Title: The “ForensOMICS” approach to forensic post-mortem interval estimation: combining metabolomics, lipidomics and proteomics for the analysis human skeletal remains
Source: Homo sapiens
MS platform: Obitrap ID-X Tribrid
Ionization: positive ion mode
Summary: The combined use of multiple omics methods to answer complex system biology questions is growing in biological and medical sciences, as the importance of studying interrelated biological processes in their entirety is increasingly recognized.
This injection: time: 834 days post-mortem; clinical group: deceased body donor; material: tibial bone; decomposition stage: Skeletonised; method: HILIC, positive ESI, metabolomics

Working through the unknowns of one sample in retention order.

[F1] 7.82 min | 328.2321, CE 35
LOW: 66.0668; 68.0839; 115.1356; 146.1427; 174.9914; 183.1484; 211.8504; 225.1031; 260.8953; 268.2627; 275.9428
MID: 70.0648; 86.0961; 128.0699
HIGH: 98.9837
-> No annotation. The spectrum may be mixed.

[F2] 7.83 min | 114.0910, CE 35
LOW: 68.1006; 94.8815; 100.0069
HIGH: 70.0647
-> C6H12NO+; most likely C6H11NO as [M+H]+. No structure assigned. (p = 0.83).
Ranked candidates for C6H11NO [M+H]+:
2,4,5-trimethyl-2,5-dihydro-1,3-oxazole, CC1=NC(C)OC1C 0.32
other 0.68
Peaks:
70.0647: C4H8N+

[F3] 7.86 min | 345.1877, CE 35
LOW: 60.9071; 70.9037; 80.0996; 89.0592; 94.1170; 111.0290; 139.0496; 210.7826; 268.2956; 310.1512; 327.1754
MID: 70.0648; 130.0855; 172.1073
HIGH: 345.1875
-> Neutral losses: H2O + NH3 to 310.1512.

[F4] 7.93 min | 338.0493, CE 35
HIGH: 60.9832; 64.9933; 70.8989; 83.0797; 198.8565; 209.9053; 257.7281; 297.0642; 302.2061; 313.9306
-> Likely inorganic or metal-containing ion. (p = 0.65)

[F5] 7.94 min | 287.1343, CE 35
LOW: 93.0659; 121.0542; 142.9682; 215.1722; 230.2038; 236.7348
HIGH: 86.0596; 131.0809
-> Ranked ion formulas (unconfirmed): C11H19N4O5+ (score 0.65, explains 63%). If right, neutral C11H18N4O5, [M+H]+. Assuming C11H19N4O5+: main product ions: 131.0809 C5H11N2O2+, 93.0659 C2H9N2O2+, 86.0596 C4H8NO+.

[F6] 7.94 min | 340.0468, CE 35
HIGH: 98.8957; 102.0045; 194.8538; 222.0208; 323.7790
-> Likely inorganic or metal-containing ion. (p = 0.65)

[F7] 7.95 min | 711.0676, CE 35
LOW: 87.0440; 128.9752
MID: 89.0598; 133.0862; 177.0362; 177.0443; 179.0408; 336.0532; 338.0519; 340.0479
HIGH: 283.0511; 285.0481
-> Unassigned. The spectrum may be mixed.

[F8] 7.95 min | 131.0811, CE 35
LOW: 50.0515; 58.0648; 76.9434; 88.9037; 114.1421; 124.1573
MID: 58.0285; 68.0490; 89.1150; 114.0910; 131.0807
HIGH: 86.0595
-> C5H11N2O2+; most likely C5H10N2O2 as [M+H]+. No structure assigned. This scan alone may not settle the call. (p = 0.86).
Peaks:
131.0807: C5H11N2O2+ precursor
86.0595: C4H8NO+
68.0490: C4H6N+
58.0648: C3H8N+
58.0285: C2H4NO+
